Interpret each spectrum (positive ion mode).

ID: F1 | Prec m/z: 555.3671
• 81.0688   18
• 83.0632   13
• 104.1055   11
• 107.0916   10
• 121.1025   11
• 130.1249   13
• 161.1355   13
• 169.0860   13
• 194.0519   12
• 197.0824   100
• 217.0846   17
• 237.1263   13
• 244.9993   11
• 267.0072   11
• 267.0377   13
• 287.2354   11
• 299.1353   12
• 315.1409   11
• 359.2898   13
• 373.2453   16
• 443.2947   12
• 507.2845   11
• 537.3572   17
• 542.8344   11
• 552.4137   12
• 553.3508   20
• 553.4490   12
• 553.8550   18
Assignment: Ion formula probably C34H51O6+. tR 659 s.

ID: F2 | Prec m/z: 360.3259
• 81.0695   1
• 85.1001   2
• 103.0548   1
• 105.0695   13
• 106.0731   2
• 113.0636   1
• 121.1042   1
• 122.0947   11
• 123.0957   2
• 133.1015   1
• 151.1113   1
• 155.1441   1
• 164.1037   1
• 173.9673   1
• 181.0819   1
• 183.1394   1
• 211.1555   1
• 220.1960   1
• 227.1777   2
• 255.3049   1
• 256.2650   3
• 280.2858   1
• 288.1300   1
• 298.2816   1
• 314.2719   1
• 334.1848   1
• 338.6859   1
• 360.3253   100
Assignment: Composition C24H42NO+; not identified further. tR 664 s.

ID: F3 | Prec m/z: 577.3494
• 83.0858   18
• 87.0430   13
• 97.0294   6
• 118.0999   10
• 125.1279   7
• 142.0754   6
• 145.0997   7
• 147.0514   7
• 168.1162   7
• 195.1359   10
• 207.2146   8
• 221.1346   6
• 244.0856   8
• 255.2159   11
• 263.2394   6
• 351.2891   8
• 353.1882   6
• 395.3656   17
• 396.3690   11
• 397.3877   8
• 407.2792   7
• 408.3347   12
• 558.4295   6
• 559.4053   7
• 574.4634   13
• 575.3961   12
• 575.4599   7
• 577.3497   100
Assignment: Ion formula probably C34H50NaO6+. Another ion of the same compound would help confirm this. tR 660 s.

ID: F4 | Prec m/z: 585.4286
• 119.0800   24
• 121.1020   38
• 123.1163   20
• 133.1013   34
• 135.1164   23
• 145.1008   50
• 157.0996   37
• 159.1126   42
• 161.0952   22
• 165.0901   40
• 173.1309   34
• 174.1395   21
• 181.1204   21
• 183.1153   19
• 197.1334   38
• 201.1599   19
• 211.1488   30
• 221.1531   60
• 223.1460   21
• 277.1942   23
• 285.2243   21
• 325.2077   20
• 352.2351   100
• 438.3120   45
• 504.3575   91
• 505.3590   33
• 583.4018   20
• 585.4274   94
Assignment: Ion formula probably C40H57O3+. tR 665 s.

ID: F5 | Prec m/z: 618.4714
• 81.0717   6
• 123.1170   6 <C9H15+>
• 126.0544   13 <C6H8NO2+>
• 133.0967   7
• 137.0422   7
• 138.0540   22 <C7H8NO2+>
• 144.0685   18
• 147.1165   12 <C11H15+>
• 149.1323   9 <C11H17+>
• 186.0751   12 <C8H12NO4+>
• 204.0856   43 <C8H14NO5+>
• 216.1360   8
• 217.1450   7
• 222.0993   8
• 229.1895   7
• 238.0328   6 <C10H8NO6+>
• 244.0856   6
• 274.9342   9
• 397.3821   100 <C29H49+>
• 398.3854   42
• 399.4055   7
• 478.0066   6
• 540.3430   6
• 604.4668   10
• 615.4347   7
• 616.4259   7
• 616.4982   10
• 616.5687   8
Assignment: Ion formula probably C37H64NO6+. Confidence 0.86. tR 666 s.

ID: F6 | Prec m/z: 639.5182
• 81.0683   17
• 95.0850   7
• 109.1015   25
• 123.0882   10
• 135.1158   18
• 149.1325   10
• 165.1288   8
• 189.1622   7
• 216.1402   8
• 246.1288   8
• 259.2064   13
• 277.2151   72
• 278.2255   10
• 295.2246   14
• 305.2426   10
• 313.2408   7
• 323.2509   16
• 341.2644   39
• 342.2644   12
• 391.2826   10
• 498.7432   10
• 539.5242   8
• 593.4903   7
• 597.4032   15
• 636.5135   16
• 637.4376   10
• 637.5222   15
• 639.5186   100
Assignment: Low-mass fragments fit 149.1325 C11H17+, 135.1158 C10H15+, 109.1015 C8H13+, 95.0850 C7H11+. tR 660 s.

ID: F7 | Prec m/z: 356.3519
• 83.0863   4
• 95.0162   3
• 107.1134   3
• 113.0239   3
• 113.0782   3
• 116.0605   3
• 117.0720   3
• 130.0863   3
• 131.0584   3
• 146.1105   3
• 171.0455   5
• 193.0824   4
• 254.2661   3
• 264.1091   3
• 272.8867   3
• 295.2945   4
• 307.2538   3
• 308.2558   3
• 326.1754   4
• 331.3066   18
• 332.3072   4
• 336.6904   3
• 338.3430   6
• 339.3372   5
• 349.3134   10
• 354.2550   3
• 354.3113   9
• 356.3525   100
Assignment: Ion formula probably C22H46NO2+. tR 658 s.

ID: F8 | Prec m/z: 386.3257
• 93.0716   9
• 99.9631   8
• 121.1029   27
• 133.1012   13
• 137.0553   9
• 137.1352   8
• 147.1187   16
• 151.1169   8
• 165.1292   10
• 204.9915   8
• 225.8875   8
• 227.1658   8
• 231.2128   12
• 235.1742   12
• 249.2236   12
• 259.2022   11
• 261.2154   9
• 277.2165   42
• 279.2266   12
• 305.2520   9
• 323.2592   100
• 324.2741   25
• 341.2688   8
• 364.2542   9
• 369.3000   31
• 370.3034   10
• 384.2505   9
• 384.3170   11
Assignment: Ion formula probably C22H44NO4+. Much of the strong signal is not assigned to this ion. tR 663 s.

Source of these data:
Organism or sample type: Mus musculus
Mass spectrometer: Bruker impact HD (Q-TOF)
Preparation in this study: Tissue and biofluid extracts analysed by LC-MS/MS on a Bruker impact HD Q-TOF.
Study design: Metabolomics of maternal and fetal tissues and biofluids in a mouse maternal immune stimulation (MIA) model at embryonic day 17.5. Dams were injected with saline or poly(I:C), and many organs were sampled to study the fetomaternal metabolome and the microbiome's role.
Time: embryonic day 17.5
Project: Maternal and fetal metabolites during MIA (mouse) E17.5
